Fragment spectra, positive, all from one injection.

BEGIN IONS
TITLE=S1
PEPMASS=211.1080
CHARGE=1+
70.0656 405 C4H8N+
72.0812 402 C4H10N+
86.0966 248 C5H12N+
94.0289 547 C5H4NO+
105.0336 495 C7H5O+
112.0396 557 C5H6NO2+
118.0866 255 C5H12NO2+
122.0602 211 C7H8NO+
138.0554 266 C7H8NO2+
149.0600 999 C9H9O2+
193.0977 312 C10H13N2O2+
193.1340 344
194.1179 276
211.1068 279 precursor
END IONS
[M+H]+ of C10H14N2O3; best candidate, uncertain: 3-methyl-2-(1H-pyrrole-2-carbonylamino)butanoic acid, CC(C)C(NC(=O)c1ccc[nH]1)C(=O)O. Elutes at 2.3 min.
Possible structures (probability): 0.64 3-methyl-2-(1H-pyrrole-2-carbonylamino)butanoic acid, CC(C)C(NC(=O)c1ccc[nH]1)C(=O)O as [M+H]+; 0.06 Betamipron, O=C(O)CCNC(=O)c1ccccc1 as [M+NH4]+; 0.30 other

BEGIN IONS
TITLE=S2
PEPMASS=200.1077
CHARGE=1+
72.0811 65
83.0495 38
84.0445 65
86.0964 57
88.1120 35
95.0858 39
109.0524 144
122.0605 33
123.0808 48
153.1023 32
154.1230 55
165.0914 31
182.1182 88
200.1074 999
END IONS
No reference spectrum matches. Formula: undetermined. Mass differences fit C6H6 to 122.0605. Fragments with one fitting formula: 122.0605 C7H8NO+. Elutes at 2.5 min.

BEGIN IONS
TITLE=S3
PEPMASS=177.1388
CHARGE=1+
70.0654 258 C4H8N+
80.0498 999 C5H6N+
82.0652 341 C5H8N+
84.0808 303 C5H10N+
94.0652 337 C6H8N+
96.0808 339 C6H10N+
105.0699 267 C8H9+
122.0965 397 C8H12N+
123.0919 296 C7H11N2+
134.0967 301 C9H12N+
138.0918 256
151.1231 291 C9H15N2+
162.0915 429
162.1280 407
END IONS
Ion formula probably C11H17N2+. Elutes at 2.7 min.

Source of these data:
Sample origin: Homo sapiens
Mass spectrometer: Q Exactive
Preparation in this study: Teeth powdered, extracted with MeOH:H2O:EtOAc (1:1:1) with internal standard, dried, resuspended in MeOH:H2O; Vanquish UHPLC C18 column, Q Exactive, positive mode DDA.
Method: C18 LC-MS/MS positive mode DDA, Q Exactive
Material: tooth crown (enamel and dentin)
Treatment: hydrogen peroxide bleaching
Study: phase 3 300 human teeth samples
